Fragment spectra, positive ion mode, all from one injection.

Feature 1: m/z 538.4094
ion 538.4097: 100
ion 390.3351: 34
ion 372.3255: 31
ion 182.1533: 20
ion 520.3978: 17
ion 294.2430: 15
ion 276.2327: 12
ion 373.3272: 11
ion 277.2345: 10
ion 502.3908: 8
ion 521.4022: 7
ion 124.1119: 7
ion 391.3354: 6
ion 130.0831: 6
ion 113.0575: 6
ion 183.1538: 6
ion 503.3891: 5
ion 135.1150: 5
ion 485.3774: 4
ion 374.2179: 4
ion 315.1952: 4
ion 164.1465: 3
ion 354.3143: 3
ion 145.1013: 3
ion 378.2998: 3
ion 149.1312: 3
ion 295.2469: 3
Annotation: Neutral losses: H2O to 520.3978. Low-mass fragments fit 145.1013 C11H13+, 124.1119 C8H14N+. RT = 248 s

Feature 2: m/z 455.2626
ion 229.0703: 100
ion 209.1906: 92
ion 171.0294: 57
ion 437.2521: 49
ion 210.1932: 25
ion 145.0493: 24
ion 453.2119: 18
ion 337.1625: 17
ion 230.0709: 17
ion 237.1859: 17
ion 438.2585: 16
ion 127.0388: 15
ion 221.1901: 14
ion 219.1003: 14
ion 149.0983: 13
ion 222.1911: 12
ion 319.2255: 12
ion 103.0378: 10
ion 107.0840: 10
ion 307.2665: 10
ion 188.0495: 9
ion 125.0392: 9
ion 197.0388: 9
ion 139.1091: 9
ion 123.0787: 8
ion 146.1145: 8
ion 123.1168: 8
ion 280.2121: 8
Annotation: Ranked ion formulas (unconfirmed): C23H36N4NaO4+, score 0.13. Neutral losses: H2O to 437.2521. Low-mass fragments fit 123.1168 C9H15+. RT = 250 s

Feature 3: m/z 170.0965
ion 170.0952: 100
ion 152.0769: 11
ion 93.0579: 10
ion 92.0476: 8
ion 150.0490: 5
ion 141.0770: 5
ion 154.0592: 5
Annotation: Tentative composition C12H12N+. RT = 253 s

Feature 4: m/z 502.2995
ion 435.2367: 100 = C24H35O7+ (loss of CH9NO2)
ion 137.0593: 36 = C8H9O2+
ion 277.1799: 33 = C17H25O3+
ion 436.2409: 29
ion 231.1726: 8 = C16H23O+
ion 278.1849: 8
ion 203.1793: 6 = C15H23+
ion 135.1175: 5 = C10H15+
ion 467.2640: 5 = C25H39O8+ (loss of H2O + NH3)
ion 249.1860: 5 = C16H25O2+
ion 111.0451: 5 = C6H7O2+
ion 138.0649: 4
ion 161.0970: 4 = C11H13O+
ion 141.0534: 3
ion 453.2455: 3
ion 175.1119: 3
ion 125.0576: 3
ion 133.0999: 3
ion 121.0984: 2
ion 295.1872: 2
ion 147.1145: 2
ion 119.0858: 2
ion 351.2180: 2
ion 259.1666: 2
ion 473.2487: 2
ion 437.2400: 2
ion 139.0743: 2
ion 179.1019: 2
Annotation: Likely formula C25H40O9 ([M+NH4]+, ion C25H44NO9+). (p = 0.76). RT = 255 s

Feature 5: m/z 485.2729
ion 137.0600: 100 = C8H9O2+
ion 435.2383: 100 = C24H35O7+ (loss of CH6O2)
ion 277.1795: 82 = C17H25O3+
ion 436.2393: 28
ion 278.1812: 17
ion 161.0951: 12 = C11H13O+
ion 331.1567: 12
ion 138.0623: 10
ion 147.1181: 9
ion 231.1730: 9 = C16H23O+
ion 141.0550: 8 = C7H9O3+
ion 313.1447: 7
ion 175.1119: 7 = C12H15O+
ion 111.0436: 6 = C6H7O2+
ion 221.1896: 6 = C15H25O+
ion 203.1801: 5 = C15H23+
ion 121.1009: 5 = C9H13+
ion 189.1274: 5 = C13H17O+
ion 133.0980: 5
ion 109.0645: 5 = C7H9O+
ion 135.1187: 5
ion 468.2655: 5
ion 165.0907: 5 = C10H13O2+
ion 409.1679: 5
ion 437.2448: 5
ion 179.1055: 5 = C11H15O2+
ion 295.1890: 5 = C17H27O4+
ion 249.1831: 4 = C16H25O2+
Annotation: Tentative composition C25H41O9+. This ion alone may not settle the call. (p = 0.56). RT = 256 s

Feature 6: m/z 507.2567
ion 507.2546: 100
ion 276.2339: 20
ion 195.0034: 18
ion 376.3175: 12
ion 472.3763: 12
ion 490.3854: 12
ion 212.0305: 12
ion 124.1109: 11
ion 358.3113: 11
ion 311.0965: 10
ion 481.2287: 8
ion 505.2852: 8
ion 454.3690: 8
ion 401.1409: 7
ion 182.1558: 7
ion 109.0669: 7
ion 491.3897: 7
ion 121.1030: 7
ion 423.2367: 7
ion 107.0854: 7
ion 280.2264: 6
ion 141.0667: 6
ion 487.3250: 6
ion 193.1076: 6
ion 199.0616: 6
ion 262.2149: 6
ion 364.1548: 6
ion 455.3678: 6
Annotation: Tentative composition C25H40NaO9+. This ion alone may not settle the call. RT = 262 s

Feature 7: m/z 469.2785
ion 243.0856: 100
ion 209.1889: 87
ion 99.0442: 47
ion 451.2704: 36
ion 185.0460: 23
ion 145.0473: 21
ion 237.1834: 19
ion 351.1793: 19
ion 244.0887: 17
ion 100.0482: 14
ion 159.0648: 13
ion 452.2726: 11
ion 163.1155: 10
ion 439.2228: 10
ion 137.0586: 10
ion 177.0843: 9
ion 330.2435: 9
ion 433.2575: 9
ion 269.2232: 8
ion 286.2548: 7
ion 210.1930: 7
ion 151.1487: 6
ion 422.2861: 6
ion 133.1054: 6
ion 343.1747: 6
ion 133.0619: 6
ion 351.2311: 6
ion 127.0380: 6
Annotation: Ranked ion formulas (unconfirmed): C24H38N4NaO4+, score 0.08. Low-mass fragments fit 151.1487 C11H19+. RT = 266 s

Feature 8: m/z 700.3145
ion 700.3143: 100 = C36H47N5NaO6S+ (precursor)
ion 469.1669: 36
ion 541.2231: 17
ion 470.1704: 11
ion 468.2455: 5
ion 542.2258: 5
ion 307.1622: 5
ion 388.1462: 4
ion 471.1635: 3
ion 485.1580: 2 = C33H25O2S+
ion 194.0781: 2
ion 469.2472: 2
ion 543.2219: 2
ion 389.1501: 1
ion 615.3174: 1
ion 150.0877: 1
ion 182.0800: 1
ion 353.1659: 1
ion 486.1607: 1
ion 309.1615: 1
ion 267.0548: 1
ion 435.1403: 1
ion 559.2334: 1
ion 220.1164: 1
ion 202.0683: 1
ion 308.1645: 1
ion 364.1771: 1
Annotation: Likely formula C36H47N5O6S ([M+Na]+, ion C36H47N5NaO6S+). (p = 0.74). RT = 267 s

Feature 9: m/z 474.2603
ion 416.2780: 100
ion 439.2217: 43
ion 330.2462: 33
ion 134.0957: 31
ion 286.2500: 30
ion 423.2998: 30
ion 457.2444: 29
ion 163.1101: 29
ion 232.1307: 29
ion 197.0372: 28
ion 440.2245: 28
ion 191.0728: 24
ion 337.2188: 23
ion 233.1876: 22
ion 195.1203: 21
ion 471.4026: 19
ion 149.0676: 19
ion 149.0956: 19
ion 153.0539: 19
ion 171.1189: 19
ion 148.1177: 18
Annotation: Neutral losses: H2O + NH3 to 439.2217. Low-mass fragments fit 134.0957 C9H12N+. RT = 267 s

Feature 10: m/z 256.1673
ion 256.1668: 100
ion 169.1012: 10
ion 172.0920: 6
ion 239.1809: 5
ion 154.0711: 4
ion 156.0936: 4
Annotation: Ion formula C15H23NNaO+; adduct and structure open. This ion alone may not settle the call. RT = 272 s

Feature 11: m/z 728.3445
ion 728.3452: 100 = C41H47N5NaO6+ (precursor)
ion 569.2551: 14
ion 570.2499: 6
ion 496.2741: 4
ion 182.0783: 3 = C7H13NNaO3+
ion 497.2829: 3
ion 571.2486: 2
ion 555.2457: 2
ion 267.0521: 2
ion 309.1771: 2
ion 182.1149: 2 = C8H17NNaO2+
ion 473.2038: 2
ion 178.1212: 2
ion 643.3459: 2
ion 337.1823: 2
ion 162.0911: 1 = C10H12NO+
ion 553.3091: 1
ion 215.1136: 1 = C8H15N4O3+
ion 479.2008: 1
ion 246.1604: 1 = C14H20N3O+
ion 726.3520: 1
ion 726.4114: 1
ion 296.1411: 1
ion 493.2692: 1
ion 725.4028: 1
ion 421.2188: 1
ion 241.1342: 1 = C15H17N2O+
ion 183.0827: 1
Annotation: Tentative composition C41H47N5NaO6+. A better scan would help confirm this. (p = 0.69). RT = 272 s

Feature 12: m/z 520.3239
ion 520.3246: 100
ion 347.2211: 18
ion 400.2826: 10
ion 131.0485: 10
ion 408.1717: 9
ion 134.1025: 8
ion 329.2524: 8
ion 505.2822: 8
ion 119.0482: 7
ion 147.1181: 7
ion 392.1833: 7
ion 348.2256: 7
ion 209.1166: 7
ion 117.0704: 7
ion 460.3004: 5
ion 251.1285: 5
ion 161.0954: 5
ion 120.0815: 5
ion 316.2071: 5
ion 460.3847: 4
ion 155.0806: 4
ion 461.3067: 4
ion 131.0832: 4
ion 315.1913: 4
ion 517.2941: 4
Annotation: Neutral losses: C2H4O2 to 460.3004. Low-mass fragments fit 120.0815 C8H10N+, 117.0704 C9H9+. RT = 280 s

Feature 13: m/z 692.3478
ion 327.1923: 100 = C16H27N2O5+
ion 488.2761: 73
ion 142.0863: 69 = C7H12NO2+
ion 242.1388: 58
ion 114.0910: 23 = C6H12NO+
ion 489.2793: 21
ion 328.1937: 18
ion 692.3459: 14 = C37H50N5O6S+ (precursor)
ion 216.1012: 10 = C13H14NO2+
ion 243.1420: 7
ion 168.1015: 5 = C9H14NO2+
ion 490.2815: 4
ion 143.0890: 4
ion 329.1980: 4
ion 689.2631: 3
ion 299.1951: 3
ion 115.0942: 2
Annotation: Likely formula C37H49N5O6S ([M+H]+, ion C37H50N5O6S+). This ion alone may not settle the call. (p = 0.72). RT = 284 s

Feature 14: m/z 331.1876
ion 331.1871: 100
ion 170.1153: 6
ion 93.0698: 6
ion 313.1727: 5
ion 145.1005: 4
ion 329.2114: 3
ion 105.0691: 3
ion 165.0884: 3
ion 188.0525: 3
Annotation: Tentative composition C18H28NaO4+. A better scan would help confirm this. RT = 291 s

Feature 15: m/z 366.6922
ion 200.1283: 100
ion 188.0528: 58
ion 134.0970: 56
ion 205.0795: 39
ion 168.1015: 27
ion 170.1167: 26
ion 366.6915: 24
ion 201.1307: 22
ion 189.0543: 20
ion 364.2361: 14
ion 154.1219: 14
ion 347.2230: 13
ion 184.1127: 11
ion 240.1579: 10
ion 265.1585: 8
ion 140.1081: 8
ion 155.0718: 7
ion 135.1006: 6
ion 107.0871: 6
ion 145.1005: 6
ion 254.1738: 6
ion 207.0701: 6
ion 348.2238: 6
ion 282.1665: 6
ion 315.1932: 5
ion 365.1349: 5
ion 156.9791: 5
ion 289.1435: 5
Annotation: Low-mass fragments fit 145.1005 C11H13+, 134.0970 C9H12N+. RT = 295 s

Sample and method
Species: Cyanobacteria
Mass spectrometer: maXis
Project: Cyanobacteria Plate 32 33 34
